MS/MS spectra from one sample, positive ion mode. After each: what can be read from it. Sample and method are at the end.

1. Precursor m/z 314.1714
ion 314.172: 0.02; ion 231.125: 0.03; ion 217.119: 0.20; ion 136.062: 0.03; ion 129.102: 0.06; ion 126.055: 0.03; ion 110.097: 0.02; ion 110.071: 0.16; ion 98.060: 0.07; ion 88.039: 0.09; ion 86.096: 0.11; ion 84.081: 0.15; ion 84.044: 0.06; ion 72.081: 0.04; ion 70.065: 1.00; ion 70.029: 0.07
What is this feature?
Best ion formula, uncertain: C14H24N3O5+. Confidence 0.68. Retention 69 s.
Fragment ions: 70.029 C3H4NO+; 70.065 C4H8N+; 84.044 C4H6NO+; 84.081 C5H10N+; 86.096 C5H12N+; 88.039 C3H6NO2+; 98.060 C5H8NO+; 110.071 C5H8N3+; 129.102 C6H13N2O+; 314.172 C14H24N3O5+ precursor

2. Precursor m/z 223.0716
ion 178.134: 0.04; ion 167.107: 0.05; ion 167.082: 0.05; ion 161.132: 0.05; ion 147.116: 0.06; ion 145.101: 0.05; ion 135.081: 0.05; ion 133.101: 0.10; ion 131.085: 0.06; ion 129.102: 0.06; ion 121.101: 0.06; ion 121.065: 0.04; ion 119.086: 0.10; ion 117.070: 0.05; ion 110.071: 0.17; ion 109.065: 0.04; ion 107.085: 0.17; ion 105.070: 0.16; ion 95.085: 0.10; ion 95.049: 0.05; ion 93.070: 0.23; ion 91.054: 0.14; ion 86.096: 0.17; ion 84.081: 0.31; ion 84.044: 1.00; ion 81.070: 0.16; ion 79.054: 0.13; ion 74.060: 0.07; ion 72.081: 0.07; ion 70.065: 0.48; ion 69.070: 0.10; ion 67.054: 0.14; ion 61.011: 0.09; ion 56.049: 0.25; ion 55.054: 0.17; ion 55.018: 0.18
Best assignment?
Best ion formula, uncertain: C10H11N2O4+. Confidence 0.73. Retention 66 s.
Fragment ions: 55.018 C3H3O+; 55.054 C4H7+; 56.049 C3H6N+; 67.054 C5H7+; 70.065 C4H8N+; 79.054 C6H7+; 81.070 C6H9+; 84.044 C4H6NO+; 91.054 C7H7+; 93.070 C7H9+; 95.049 C6H7O+; 95.085 C7H11+; 105.070 C8H9+; 107.085 C8H11+; 117.070 C9H9+; 119.086 C9H11+; 121.065 C8H9O+; 135.081 C9H11O+; 167.082 C8H11N2O2+

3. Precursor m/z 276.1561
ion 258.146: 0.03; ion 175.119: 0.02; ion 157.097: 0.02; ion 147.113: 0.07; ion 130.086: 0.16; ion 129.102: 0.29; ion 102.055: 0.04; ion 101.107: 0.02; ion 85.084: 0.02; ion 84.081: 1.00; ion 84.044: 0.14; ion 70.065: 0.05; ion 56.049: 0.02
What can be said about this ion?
Tentatively lysylglutamic acid, NCCCCC(N)C(=O)NC(CCC(=O)O)C(=O)O or a related isomer (C11H21N3O5, [M+H]+). Class: Carboxylic acids and derivatives. Confidence 0.52. Retention 44 s.
Chance of each structure for C11H21N3O5 [M+H]+: lysylglutamic acid, NCCCCC(N)C(=O)NC(CCC(=O)O)C(=O)O, p=52%; gamma-Glutamyllysine, NCCCCC(NC(=O)CCC(N)C(=O)O)C(=O)O, p=3%; not listed, p=45%
Fragment ions: 70.065 C4H8N+; 84.044 C4H6NO+; 84.081 C5H10N+; 102.055 C4H8NO2+; 129.102 C6H13N2O+; 130.086 C6H12NO2+; 147.113 C6H15N2O2+

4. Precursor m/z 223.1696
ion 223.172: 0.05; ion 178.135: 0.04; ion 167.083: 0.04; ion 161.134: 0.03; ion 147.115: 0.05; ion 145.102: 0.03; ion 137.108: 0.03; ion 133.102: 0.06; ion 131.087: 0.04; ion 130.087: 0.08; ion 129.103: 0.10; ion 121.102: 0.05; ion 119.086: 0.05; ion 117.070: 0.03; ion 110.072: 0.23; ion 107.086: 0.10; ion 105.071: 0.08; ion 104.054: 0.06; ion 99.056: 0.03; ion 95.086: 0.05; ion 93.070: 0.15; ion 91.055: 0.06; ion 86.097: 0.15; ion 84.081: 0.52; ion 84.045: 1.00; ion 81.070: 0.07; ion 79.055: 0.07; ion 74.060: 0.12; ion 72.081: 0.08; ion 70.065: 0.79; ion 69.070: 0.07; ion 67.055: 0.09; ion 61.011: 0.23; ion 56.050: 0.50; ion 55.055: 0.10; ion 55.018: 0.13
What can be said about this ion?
By mass alone: 95.086 C7H11+, 93.070 C7H9+, 91.055 C7H7+, 86.097 C5H12N+, 81.070 C6H9+, 79.055 C6H7+, 72.081 C4H10N+, 69.070 C5H9+, 67.055 C5H7+, 55.055 C4H7+, 55.018 C3H3O+. No confident formula. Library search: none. Retention 65 s.

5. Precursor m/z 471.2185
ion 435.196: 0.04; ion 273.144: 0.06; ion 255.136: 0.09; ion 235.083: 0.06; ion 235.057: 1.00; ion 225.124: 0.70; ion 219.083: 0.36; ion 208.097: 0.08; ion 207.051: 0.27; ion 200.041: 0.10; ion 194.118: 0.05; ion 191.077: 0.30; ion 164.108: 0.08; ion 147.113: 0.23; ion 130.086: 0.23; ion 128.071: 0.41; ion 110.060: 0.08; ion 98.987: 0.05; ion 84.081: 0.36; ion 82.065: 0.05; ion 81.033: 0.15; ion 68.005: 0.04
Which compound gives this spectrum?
Best ion formula, uncertain: C18H35N2O12+. The call may need more than this one scan. Confidence 0.58. Retention 45 s.
Fragment ions: 81.033 C5H5O+; 82.065 C5H8N+; 84.081 C5H10N+; 110.060 C6H8NO+; 128.071 C6H10NO2+; 130.086 C6H12NO2+; 147.113 C6H15N2O2+; 164.108 C10H14NO+; 194.118 C11H16NO2+; 200.041 C4H10NO8+; 208.097 C11H14NO3+; 225.124 C11H17N2O3+; 273.144 C12H21N2O5+; 435.196 C18H31N2O10+

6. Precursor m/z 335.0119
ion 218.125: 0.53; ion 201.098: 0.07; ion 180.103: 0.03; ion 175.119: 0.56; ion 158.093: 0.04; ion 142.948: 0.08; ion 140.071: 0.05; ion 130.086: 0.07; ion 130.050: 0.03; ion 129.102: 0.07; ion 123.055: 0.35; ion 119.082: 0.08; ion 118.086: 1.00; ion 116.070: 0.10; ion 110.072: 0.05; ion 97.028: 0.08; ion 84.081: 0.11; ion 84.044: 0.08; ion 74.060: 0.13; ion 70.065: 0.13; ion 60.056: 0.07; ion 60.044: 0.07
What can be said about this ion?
By mass alone: 129.102 C6H13N2O+, 123.055 C6H7N2O+, 119.082 C4H11N2O2+, 118.086 C5H12NO2+, 116.070 C5H10NO2+, 97.028 C5H5O2+, 84.081 C5H10N+, 84.044 C4H6NO+, 74.060 C3H8NO+, 70.065 C4H8N+, 60.044 C2H6NO+. No confident formula. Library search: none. Retention 49 s.

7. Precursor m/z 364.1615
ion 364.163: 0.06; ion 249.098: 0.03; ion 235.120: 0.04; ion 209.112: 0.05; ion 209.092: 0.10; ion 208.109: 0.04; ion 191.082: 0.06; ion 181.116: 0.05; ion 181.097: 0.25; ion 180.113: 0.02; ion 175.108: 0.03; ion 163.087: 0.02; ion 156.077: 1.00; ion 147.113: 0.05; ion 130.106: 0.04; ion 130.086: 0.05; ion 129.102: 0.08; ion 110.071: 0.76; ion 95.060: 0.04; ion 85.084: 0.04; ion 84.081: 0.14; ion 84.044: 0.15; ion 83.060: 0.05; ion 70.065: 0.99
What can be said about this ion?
Likely formula C16H21N5O5 ([M+H]+, ion C16H22N5O5+). Confidence 0.90. Retention 43 s.
Chance of each structure: O=C1CCC(C(=O)N2CCCC2C(=O)NC(Cc2cnc[nH]2)C(=O)O)N1 as [M+H]+ (in silico), p=17%; NC(CCC(=O)O)C(=O)N1CCCC1C(=O)NC(Cc1cnc[nH]1)C(=O)O as [M+H-H2O]+, p=8%; O=C1CCC(C(=O)NC(CC2C=NC=N2)C(=O)N2CCCC2C(=O)O)N1 as [M+H]+, p=3%; not listed, p=72%
Fragment ions: 70.065 C4H8N+; 83.060 C4H7N2+; 84.044 C4H6NO+; 84.081 C5H10N+; 110.071 C5H8N3+; 129.102 C6H13N2O+; 130.086 C6H12NO2+; 147.113 C6H15N2O2+; 156.077 C6H10N3O2+; 181.097 C9H13N2O2+; 191.082 C10H11N2O2+; 209.092 C10H13N2O3+; 209.112 C7H17N2O5+; 364.163 C16H22N5O5+ precursor

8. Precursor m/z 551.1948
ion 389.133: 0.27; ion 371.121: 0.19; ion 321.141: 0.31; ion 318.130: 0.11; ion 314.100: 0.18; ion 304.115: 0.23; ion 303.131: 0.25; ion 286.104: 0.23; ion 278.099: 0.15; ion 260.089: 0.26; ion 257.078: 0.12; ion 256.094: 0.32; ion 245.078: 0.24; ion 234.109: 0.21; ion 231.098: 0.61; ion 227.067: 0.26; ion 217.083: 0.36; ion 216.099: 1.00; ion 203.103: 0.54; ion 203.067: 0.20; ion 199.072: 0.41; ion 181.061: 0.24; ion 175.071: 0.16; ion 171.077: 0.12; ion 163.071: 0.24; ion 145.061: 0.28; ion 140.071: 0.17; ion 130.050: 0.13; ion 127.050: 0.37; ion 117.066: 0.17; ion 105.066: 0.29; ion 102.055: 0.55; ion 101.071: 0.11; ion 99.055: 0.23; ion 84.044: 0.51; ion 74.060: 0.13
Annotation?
By mass alone: 171.077 C7H11N2O3+, 145.061 C5H9N2O3+, 140.071 C7H10NO2+, 130.050 C5H8NO3+, 127.050 C5H7N2O2+, 117.066 C4H9N2O2+, 105.066 C3H9N2O2+, 102.055 C4H8NO2+, 101.071 C4H9N2O+, 99.055 C4H7N2O+, 84.044 C4H6NO+, 74.060 C3H8NO+. No confident formula. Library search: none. Retention 51 s.

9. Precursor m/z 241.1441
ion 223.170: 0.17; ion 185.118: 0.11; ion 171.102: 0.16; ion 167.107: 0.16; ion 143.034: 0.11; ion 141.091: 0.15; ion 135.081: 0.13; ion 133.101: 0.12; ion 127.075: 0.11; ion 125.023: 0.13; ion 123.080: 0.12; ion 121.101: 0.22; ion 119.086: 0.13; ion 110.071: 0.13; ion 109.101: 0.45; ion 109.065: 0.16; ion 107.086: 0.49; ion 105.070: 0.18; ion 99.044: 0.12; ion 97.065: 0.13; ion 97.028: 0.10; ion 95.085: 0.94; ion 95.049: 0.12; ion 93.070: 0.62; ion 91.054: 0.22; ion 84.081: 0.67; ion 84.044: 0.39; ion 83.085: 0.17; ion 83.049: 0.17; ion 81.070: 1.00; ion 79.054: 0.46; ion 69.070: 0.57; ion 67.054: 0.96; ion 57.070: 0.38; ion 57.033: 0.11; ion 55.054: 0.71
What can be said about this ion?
Precursor loses C5H8O4 to 109.101, C6H10O4 to 95.085. By mass alone: 171.102 C9H15O3+, 167.107 C10H15O2+, 141.091 C8H13O2+, 135.081 C9H11O+, 133.101 C10H13+, 127.075 C7H11O2+, 125.023 C6H5O3+, 123.080 C8H11O+, 121.101 C9H13+, 119.086 C9H11+, 110.071 C5H8N3+, 109.101 C8H13+, 109.065 C7H9O+, 107.086 C8H11+, 105.070 C8H9+, 99.044 C5H7O2+, 97.065 C6H9O+, 97.028 C5H5O2+, 95.085 C7H11+, 95.049 C6H7O+, 93.070 C7H9+, 91.054 C7H7+, 84.081 C5H10N+, 83.085 C6H11+, 83.049 C5H7O+, 81.070 C6H9+, 79.054 C6H7+, 69.070 C5H9+, 67.054 C5H7+, 57.070 C4H9+, 57.033 C3H5O+, 55.054 C4H7+. No confident formula. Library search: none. Retention 42 s.

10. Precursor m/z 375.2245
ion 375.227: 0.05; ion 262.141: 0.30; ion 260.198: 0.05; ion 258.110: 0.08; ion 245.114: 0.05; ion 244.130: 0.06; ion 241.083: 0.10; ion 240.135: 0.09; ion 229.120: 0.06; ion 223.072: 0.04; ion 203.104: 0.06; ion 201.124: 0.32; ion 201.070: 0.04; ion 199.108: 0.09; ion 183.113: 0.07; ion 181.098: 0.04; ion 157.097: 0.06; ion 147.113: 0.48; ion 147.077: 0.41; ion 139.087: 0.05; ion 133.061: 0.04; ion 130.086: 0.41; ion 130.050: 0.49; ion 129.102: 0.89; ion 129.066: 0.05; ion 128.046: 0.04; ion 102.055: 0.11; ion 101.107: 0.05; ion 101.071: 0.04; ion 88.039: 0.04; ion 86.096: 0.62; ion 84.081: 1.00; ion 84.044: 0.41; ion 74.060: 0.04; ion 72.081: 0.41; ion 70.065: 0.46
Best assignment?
Tentatively aspartylisoleucyllysine, CCC(C)C(NC(=O)C(N)CC(=O)O)C(=O)NC(CCCCN)C(=O)O or a related isomer (C16H30N4O6, [M+H]+). Confidence 0.50. Retention 53 s.
Fragment ions: 70.065 C4H8N+; 72.081 C4H10N+; 74.060 C3H8NO+; 84.044 C4H6NO+; 84.081 C5H10N+; 86.096 C5H12N+; 101.071 C4H9N2O+; 101.107 C5H13N2+; 102.055 C4H8NO2+; 128.046 C4H6N3O2+; 129.066 C5H9N2O2+; 129.102 C6H13N2O+; 130.050 C5H8NO3+; 130.086 C6H12NO2+; 133.061 C4H9N2O3+; 139.087 C7H11N2O+; 147.077 C5H11N2O3+; 147.113 C6H15N2O2+; 157.097 C7H13N2O2+; 183.113 C9H15N2O2+; 199.108 C9H15N2O3+; 201.124 C9H17N2O3+; 203.104 C8H15N2O4+; 375.227 C16H31N4O6+ precursor

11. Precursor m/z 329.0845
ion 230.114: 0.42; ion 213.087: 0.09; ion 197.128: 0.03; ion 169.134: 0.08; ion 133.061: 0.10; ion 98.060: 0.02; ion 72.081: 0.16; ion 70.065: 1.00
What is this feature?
By mass alone: 72.081 C4H10N+, 70.065 C4H8N+. No confident formula. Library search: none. Retention 69 s.

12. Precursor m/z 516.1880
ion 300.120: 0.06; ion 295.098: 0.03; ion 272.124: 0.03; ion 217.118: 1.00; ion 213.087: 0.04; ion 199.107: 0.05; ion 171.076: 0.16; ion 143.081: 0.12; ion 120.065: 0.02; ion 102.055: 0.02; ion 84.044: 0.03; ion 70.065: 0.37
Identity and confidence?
By mass alone: 171.076 C7H11N2O3+, 143.081 C6H11N2O2+, 70.065 C4H8N+. No confident formula. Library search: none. Retention 75 s.

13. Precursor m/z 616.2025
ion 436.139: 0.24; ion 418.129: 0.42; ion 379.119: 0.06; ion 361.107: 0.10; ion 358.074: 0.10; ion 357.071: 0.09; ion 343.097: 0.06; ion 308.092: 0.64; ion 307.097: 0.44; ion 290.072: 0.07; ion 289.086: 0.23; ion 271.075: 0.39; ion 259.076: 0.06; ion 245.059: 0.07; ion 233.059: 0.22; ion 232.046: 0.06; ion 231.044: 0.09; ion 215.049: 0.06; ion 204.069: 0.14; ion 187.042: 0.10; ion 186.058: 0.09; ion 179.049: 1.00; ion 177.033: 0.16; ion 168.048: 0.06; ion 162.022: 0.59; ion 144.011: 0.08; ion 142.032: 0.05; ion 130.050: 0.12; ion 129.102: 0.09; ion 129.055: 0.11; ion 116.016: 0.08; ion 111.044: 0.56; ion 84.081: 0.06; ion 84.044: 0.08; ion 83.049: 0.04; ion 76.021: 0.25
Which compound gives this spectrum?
Precursor loses C6H12O6 to 436.139. By mass alone: 130.050 C5H8NO3+, 129.102 C6H13N2O+, 129.055 C6H9O3+, 111.044 C6H7O2+, 84.081 C5H10N+, 84.044 C4H6NO+. No confident formula. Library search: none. Retention 53 s.

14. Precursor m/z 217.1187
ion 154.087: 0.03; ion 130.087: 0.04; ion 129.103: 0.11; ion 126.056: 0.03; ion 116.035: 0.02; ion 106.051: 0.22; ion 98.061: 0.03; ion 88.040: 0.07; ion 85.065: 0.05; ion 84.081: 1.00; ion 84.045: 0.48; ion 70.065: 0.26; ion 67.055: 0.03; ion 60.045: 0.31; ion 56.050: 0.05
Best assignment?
Likely formula C9H16N2O4 ([M+H]+, ion C9H17N2O4+). Confidence 0.87. Retention 54 s.
Fragment ions: 56.050 C3H6N+; 60.045 C2H6NO+; 70.065 C4H8N+; 84.045 C4H6NO+; 84.081 C5H10N+; 85.065 C5H9O+; 88.040 C3H6NO2+; 106.051 C3H8NO3+; 129.103 C6H13N2O+

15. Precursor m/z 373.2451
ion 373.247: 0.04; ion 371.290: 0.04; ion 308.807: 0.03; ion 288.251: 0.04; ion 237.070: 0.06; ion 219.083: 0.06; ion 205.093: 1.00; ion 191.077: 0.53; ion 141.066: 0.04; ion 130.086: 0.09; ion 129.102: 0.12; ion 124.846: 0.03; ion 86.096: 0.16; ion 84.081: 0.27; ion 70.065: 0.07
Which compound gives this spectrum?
Formula candidates: C17H33N4O5+ (79% of fragment height). Top candidate: [M+H]+ of C17H32N4O5. If C17H33N4O5+: fragments: 205.093 C6H13N4O4+, 191.077 C5H11N4O4+, 141.066 C6H9N2O2+, 130.086 C6H12NO2+, 129.102 C6H13N2O+, 86.096 C5H12N+, 84.081 C5H10N+, 70.065 C4H8N+. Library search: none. Retention 44 s.

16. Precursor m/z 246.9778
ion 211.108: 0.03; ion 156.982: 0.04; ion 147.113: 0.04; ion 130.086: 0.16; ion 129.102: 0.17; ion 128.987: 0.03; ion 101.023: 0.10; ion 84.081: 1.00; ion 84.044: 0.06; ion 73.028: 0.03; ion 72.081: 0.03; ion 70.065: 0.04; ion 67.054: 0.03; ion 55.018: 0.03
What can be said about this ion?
No confident formula. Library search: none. Retention 61 s.

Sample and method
Organism or sample type: Escherichia coli
Acquired on: Orbitrap ID-X
Method: Orbitrap ID-X LC-MS/MS
Extract: methanol pellet extraction
Medium: LB
Data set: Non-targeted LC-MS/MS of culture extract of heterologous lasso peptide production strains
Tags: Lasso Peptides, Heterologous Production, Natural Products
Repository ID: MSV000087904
